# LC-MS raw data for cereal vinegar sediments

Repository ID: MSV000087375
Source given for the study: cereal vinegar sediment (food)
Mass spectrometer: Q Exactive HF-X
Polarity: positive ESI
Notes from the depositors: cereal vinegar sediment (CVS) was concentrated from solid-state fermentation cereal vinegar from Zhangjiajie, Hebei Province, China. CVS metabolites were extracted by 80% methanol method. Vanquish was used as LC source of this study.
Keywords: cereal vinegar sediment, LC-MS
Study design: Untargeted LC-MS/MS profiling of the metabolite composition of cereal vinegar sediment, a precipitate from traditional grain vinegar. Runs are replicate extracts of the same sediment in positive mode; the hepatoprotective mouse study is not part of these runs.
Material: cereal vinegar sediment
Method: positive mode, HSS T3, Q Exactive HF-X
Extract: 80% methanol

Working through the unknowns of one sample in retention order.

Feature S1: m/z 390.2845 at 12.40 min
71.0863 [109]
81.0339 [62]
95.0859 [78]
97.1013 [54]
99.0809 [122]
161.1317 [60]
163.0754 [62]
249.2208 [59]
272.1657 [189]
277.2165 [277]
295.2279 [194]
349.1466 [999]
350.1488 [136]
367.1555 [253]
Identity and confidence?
Small ions: 99.0809 C6H11O+, 97.1013 C7H13+, 95.0859 C7H11+, 81.0339 C5H5O+, 71.0863 C5H11+.

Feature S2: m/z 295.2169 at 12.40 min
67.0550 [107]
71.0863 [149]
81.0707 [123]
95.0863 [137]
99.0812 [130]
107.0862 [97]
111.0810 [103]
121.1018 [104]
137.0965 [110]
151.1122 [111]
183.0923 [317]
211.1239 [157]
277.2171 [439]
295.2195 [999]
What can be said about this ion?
Small ions: 121.1018 C9H13+, 107.0862 C8H11+, 95.0863 C7H11+, 81.0707 C6H9+, 71.0863 C5H11+, 67.0550 C5H7+.

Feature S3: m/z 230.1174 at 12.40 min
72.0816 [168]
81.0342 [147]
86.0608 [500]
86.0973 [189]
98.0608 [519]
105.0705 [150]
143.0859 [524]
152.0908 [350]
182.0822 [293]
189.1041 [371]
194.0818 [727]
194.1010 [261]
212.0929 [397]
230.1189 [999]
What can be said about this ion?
Tentative composition C14H16NO2+.

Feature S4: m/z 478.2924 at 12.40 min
81.0586 [29]
86.0967 [34]
91.0546 [29]
95.8702 [31]
184.1117 [35]
306.2803 [999] C20H36NO+
333.1789 [50]
446.2629 [113]
What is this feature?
Tentatively GP-NAE 18:2, CCCCCC=CCC=CCCCCCCCC(=O)NCCOP(=O)(O)OCC(O)CO or a related isomer (C23H44NO7P, [M+H]+).
Structure candidates for C23H44NO7P [M+H]+, most likely first: GP-NAE 18:2, CCCCCC=CCC=CCCCCCCCC(=O)NCCOP(=O)(O)OCC(O)CO: 0.60; not listed: 0.40

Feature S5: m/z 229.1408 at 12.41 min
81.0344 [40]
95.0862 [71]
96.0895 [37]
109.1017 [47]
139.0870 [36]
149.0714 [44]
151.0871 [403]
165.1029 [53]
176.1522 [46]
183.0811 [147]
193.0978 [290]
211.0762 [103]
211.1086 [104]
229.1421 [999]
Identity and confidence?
No annotation.

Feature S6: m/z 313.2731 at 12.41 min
57.0343 [199] C3H5O+
57.0707 [584] C4H9+
69.0706 [129] C5H9+
71.0863 [495] C5H11+
81.0707 [159] C6H9+
83.0863 [182] C6H11+
85.1020 [337] C6H13+
95.0862 [307] C7H11+
97.1019 [92] C7H13+
109.1018 [180] C8H13+
257.2484 [99] C16H33O2+
266.1183 [85]
267.1214 [999]
313.2747 [626] precursor
What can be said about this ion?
The ion is C19H37O3+. Class: Glycerolipids.

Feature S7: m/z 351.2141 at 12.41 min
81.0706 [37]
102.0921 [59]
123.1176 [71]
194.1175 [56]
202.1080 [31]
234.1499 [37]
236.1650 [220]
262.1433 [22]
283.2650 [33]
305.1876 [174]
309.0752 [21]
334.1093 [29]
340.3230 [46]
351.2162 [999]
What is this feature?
Tentative composition C18H32NaO5+. This spectrum alone may not be enough to confirm it.

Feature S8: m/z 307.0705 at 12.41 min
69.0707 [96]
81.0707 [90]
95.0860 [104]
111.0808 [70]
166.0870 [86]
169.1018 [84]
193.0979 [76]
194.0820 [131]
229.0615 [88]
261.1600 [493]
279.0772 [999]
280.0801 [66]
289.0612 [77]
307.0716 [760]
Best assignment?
Losses from the precursor: CO to 279.0772. Small ions: 111.0808 C7H11O+, 95.0860 C7H11+, 81.0707 C6H9+, 69.0707 C5H9+.

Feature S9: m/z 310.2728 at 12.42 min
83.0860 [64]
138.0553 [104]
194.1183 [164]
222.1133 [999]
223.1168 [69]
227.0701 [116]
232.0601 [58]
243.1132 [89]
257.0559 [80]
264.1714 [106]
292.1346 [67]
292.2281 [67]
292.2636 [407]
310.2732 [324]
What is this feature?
Losses from the precursor: H2O to 292.2636. Small ions: 83.0860 C6H11+.

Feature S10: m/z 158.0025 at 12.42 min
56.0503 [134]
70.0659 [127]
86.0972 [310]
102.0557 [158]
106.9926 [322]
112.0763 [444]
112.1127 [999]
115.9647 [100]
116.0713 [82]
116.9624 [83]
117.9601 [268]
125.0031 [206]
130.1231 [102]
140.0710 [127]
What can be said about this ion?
Unassigned.

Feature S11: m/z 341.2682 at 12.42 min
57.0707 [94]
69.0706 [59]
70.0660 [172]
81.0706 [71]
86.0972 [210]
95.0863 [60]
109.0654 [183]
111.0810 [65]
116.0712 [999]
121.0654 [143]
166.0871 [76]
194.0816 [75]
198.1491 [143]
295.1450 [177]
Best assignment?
Small ions: 121.0654 C8H9O+, 116.0712 C5H10NO2+, 111.0810 C7H11O+, 109.0654 C7H9O+, 95.0863 C7H11+, 86.0972 C5H12N+, 81.0706 C6H9+, 70.0660 C4H8N+, 69.0706 C5H9+, 57.0707 C4H9+.

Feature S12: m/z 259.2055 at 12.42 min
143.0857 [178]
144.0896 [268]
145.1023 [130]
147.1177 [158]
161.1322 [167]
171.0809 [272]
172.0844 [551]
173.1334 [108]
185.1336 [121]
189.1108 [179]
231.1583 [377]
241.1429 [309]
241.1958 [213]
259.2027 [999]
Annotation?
The ion is C18H27O+.

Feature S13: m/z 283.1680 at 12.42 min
89.0603 [48]
105.0705 [61] C8H9+
119.0862 [46] C9H11+
121.0653 [156] C8H9O+
121.1018 [156] C9H13+
133.1015 [93] C10H13+
137.0600 [43] C8H9O2+
147.1173 [205] C11H15+
164.0712 [160]
175.1123 [302] C12H15O+
221.0784 [158]
231.9006 [45]
265.0925 [36]
283.1709 [999] precursor
Best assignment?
Tentative composition C19H23O2+. A better scan would help confirm this.

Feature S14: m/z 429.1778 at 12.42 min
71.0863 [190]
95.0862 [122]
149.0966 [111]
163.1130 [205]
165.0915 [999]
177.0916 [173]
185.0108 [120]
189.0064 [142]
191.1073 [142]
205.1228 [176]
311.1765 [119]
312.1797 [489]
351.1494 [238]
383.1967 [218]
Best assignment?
Small ions: 163.1130 C11H15O+, 149.0966 C10H13O+, 95.0862 C7H11+, 71.0863 C5H11+.

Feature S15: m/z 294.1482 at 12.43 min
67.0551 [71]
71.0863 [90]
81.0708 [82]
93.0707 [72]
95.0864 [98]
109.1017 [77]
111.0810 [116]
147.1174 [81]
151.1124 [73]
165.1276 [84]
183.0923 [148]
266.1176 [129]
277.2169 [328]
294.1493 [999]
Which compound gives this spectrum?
Losses from the precursor: C2H4 to 266.1176. Small ions: 151.1124 C10H15O+, 147.1174 C11H15+, 111.0810 C7H11O+, 109.1017 C8H13+, 95.0864 C7H11+, 93.0707 C7H9+, 81.0708 C6H9+, 71.0863 C5H11+, 67.0551 C5H7+.
